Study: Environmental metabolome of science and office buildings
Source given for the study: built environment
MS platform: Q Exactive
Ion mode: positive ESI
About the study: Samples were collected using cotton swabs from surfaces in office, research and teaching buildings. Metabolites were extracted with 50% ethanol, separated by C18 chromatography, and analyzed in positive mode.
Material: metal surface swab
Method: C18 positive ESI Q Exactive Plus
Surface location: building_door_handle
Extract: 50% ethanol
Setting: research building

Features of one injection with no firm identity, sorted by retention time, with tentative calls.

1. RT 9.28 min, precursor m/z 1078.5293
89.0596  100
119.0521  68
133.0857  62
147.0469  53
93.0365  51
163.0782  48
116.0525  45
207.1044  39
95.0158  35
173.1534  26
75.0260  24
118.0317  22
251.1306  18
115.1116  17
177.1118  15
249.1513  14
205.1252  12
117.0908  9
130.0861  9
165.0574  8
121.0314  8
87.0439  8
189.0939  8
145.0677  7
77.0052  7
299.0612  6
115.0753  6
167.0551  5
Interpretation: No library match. Formula: undetermined. Small ions: 173.1534 C10H21O2+, 130.0861 C6H12NO2+, 117.0908 C6H13O2+, 115.1116 C7H15O+, 115.0753 C6H11O2+, 89.0596 C4H9O2+, 87.0439 C4H7O2+. Commonly read as 89.0596 (polyethylene glycol unit), though other structures fit.

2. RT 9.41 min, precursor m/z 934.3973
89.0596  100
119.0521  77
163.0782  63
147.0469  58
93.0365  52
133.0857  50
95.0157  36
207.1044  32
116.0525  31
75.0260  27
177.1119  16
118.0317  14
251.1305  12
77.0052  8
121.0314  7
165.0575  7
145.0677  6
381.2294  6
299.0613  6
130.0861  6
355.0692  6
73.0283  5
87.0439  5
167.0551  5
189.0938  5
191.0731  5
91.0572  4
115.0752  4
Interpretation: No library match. Formula: undetermined. Small ions: 130.0861 C6H12NO2+, 89.0596 C4H9O2+, 87.0439 C4H7O2+, 73.0283 C3H5O2+. Commonly read as 89.0596 (polyethylene glycol unit), though other structures fit.

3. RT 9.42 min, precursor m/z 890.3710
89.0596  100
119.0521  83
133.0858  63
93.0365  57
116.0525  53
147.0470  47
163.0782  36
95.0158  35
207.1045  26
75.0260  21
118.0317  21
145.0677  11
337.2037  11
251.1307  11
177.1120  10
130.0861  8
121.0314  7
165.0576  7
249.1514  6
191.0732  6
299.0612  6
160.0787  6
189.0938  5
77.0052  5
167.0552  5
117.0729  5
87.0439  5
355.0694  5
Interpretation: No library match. Formula: undetermined. Small ions: 130.0861 C6H12NO2+, 89.0596 C4H9O2+. Commonly read as 89.0596 (polyethylene glycol unit), though other structures fit.

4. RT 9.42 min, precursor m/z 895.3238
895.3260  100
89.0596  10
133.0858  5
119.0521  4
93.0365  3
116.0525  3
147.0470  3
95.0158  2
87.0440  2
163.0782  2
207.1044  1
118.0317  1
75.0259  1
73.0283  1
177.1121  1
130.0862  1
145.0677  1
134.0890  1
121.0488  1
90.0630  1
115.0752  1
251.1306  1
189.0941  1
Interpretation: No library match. Formula: undetermined. Small ions: 130.0862 C6H12NO2+, 115.0752 C6H11O2+, 89.0596 C4H9O2+, 87.0440 C4H7O2+, 73.0283 C3H5O2+. Commonly read as 89.0596 (polyethylene glycol unit), though other structures fit.

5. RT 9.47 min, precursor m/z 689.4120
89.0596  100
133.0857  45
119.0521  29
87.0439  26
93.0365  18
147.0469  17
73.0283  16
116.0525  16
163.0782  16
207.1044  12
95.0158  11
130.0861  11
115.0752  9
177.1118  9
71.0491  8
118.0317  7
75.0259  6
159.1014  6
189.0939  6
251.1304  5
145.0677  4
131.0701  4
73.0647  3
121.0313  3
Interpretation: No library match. Formula: undetermined. Small ions: 159.1014 C8H15O3+, 130.0861 C6H12NO2+, 115.0752 C6H11O2+, 89.0596 C4H9O2+, 87.0439 C4H7O2+, 73.0283 C3H5O2+, 71.0491 C4H7O+. Commonly read as 89.0596 (polyethylene glycol unit), though other structures fit.

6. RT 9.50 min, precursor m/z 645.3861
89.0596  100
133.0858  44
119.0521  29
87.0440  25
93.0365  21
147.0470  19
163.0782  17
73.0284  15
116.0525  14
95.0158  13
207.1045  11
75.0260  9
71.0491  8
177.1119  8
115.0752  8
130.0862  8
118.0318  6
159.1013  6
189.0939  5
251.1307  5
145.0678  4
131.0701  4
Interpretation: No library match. Formula: undetermined. Small ions: 159.1013 C8H15O3+, 130.0862 C6H12NO2+, 115.0752 C6H11O2+, 89.0596 C4H9O2+, 87.0440 C4H7O2+, 73.0284 C3H5O2+, 71.0491 C4H7O+. Commonly read as 89.0596 (polyethylene glycol unit), though other structures fit.

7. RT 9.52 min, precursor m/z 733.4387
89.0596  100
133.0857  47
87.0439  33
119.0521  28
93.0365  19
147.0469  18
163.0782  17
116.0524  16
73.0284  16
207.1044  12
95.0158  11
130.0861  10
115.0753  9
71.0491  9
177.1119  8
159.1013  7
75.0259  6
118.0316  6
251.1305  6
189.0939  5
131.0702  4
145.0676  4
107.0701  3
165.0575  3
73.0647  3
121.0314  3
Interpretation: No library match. Formula: undetermined. Small ions: 159.1013 C8H15O3+, 130.0861 C6H12NO2+, 115.0753 C6H11O2+, 89.0596 C4H9O2+, 87.0439 C4H7O2+, 73.0284 C3H5O2+, 71.0491 C4H7O+. Commonly read as 89.0596 (polyethylene glycol unit), though other structures fit.

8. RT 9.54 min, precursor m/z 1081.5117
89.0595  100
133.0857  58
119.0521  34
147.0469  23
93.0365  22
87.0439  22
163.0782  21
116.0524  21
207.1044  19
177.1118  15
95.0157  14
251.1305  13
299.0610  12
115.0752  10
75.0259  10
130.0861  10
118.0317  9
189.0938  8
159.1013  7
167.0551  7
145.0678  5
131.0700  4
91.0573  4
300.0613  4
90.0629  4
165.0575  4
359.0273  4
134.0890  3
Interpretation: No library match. Formula: undetermined. Small ions: 159.1013 C8H15O3+, 130.0861 C6H12NO2+, 115.0752 C6H11O2+, 89.0595 C4H9O2+, 87.0439 C4H7O2+. Commonly read as 89.0595 (polyethylene glycol unit), though other structures fit.

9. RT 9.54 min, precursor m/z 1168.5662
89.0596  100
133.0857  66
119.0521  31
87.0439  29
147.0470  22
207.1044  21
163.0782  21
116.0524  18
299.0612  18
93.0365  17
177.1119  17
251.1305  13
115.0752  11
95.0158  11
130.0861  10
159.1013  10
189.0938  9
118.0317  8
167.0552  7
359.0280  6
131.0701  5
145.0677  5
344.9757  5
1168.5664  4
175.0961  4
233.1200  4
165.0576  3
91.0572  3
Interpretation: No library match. Formula: undetermined. Small ions: 159.1013 C8H15O3+, 131.0701 C6H11O3+, 130.0861 C6H12NO2+, 115.0752 C6H11O2+, 89.0596 C4H9O2+, 87.0439 C4H7O2+. Commonly read as 89.0596 (polyethylene glycol unit), though other structures fit.

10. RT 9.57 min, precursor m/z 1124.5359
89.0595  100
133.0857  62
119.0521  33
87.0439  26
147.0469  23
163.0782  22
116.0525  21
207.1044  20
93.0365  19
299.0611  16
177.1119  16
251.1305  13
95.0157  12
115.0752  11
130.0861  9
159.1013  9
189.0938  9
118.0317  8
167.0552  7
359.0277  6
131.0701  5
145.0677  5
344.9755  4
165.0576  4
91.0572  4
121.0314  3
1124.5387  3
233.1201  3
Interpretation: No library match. Formula: undetermined. Small ions: 159.1013 C8H15O3+, 131.0701 C6H11O3+, 130.0861 C6H12NO2+, 115.0752 C6H11O2+, 89.0595 C4H9O2+, 87.0439 C4H7O2+. Commonly read as 89.0595 (polyethylene glycol unit), though other structures fit.

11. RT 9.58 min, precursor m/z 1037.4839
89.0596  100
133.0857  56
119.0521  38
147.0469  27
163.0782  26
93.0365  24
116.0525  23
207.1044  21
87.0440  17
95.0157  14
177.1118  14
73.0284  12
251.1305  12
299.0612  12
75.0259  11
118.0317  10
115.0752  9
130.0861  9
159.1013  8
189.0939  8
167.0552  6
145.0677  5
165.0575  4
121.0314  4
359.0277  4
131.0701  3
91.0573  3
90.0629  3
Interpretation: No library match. Formula: undetermined. Small ions: 159.1013 C8H15O3+, 130.0861 C6H12NO2+, 115.0752 C6H11O2+, 89.0596 C4H9O2+, 87.0440 C4H7O2+, 73.0284 C3H5O2+. Commonly read as 89.0596 (polyethylene glycol unit), though other structures fit.

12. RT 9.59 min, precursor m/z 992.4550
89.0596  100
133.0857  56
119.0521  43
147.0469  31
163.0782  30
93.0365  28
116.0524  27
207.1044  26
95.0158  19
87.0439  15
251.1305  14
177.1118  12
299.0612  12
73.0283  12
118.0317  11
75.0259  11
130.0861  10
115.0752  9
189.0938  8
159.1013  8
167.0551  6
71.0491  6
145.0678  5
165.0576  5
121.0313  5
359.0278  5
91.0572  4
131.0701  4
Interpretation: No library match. Formula: undetermined. Small ions: 159.1013 C8H15O3+, 130.0861 C6H12NO2+, 115.0752 C6H11O2+, 89.0596 C4H9O2+, 87.0439 C4H7O2+, 73.0283 C3H5O2+, 71.0491 C4H7O+. Commonly read as 89.0596 (polyethylene glycol unit), though other structures fit.

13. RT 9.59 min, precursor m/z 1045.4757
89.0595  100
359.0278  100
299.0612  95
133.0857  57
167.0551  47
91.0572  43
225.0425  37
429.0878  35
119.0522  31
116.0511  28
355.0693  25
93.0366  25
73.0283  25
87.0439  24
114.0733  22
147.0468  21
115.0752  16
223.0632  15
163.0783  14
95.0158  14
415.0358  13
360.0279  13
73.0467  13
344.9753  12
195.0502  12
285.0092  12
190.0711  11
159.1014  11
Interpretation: Reads as siloxane background ion. Confidence 0.95.

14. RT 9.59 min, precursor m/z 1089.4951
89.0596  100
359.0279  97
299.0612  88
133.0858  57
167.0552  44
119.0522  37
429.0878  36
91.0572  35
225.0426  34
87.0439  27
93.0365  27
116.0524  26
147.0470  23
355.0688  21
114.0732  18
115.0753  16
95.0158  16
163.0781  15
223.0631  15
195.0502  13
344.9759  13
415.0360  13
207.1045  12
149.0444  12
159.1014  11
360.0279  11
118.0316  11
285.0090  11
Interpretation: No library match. Formula: undetermined. Small ions: 159.1014 C8H15O3+, 149.0444 C5H9O5+, 115.0753 C6H11O2+, 89.0596 C4H9O2+, 87.0439 C4H7O2+. Commonly read as 89.0596 (polyethylene glycol unit), though other structures fit.

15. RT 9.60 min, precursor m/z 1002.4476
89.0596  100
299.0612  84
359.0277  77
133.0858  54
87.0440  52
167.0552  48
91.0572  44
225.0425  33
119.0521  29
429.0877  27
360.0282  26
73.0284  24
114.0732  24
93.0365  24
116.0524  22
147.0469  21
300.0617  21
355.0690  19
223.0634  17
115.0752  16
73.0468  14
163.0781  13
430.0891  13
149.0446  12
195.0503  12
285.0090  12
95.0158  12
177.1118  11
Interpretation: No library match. Formula: undetermined. Small ions: 149.0446 C5H9O5+, 115.0752 C6H11O2+, 89.0596 C4H9O2+, 87.0440 C4H7O2+, 73.0284 C3H5O2+. Commonly read as 89.0596 (polyethylene glycol unit), though other structures fit.

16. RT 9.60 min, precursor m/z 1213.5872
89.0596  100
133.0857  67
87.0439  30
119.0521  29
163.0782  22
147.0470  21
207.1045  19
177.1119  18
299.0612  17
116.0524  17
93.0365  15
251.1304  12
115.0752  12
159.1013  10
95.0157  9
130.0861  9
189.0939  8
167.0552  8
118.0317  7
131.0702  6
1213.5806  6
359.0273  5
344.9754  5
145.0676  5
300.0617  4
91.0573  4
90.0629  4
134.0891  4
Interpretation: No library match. Formula: undetermined. Small ions: 159.1013 C8H15O3+, 131.0702 C6H11O3+, 130.0861 C6H12NO2+, 115.0752 C6H11O2+, 89.0596 C4H9O2+, 87.0439 C4H7O2+. Commonly read as 89.0596 (polyethylene glycol unit), though other structures fit.

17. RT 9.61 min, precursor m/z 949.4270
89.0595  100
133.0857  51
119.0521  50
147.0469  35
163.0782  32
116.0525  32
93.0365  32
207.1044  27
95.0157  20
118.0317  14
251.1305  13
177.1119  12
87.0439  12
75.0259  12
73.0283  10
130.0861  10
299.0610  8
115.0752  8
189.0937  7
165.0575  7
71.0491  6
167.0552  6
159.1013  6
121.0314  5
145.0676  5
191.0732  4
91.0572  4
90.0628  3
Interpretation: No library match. Formula: undetermined. Small ions: 159.1013 C8H15O3+, 130.0861 C6H12NO2+, 115.0752 C6H11O2+, 89.0595 C4H9O2+, 87.0439 C4H7O2+, 73.0283 C3H5O2+, 71.0491 C4H7O+. Commonly read as 89.0595 (polyethylene glycol unit), though other structures fit.

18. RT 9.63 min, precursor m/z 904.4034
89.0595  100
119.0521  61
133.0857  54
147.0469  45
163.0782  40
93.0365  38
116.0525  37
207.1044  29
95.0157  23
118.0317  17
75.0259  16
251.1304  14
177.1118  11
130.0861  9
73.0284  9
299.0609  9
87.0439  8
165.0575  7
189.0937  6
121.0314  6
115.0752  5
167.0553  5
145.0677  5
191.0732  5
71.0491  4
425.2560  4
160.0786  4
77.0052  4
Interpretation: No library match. Formula: undetermined. Small ions: 130.0861 C6H12NO2+, 115.0752 C6H11O2+, 89.0595 C4H9O2+, 87.0439 C4H7O2+, 73.0284 C3H5O2+. Commonly read as 89.0595 (polyethylene glycol unit), though other structures fit.

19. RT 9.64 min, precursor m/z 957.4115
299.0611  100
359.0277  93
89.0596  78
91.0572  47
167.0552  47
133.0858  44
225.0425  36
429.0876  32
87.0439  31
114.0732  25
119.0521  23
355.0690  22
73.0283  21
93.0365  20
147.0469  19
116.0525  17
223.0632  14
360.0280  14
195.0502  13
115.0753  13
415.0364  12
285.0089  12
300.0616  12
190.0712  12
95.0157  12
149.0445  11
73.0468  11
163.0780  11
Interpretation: Reads as siloxane background ion. Confidence 0.95.
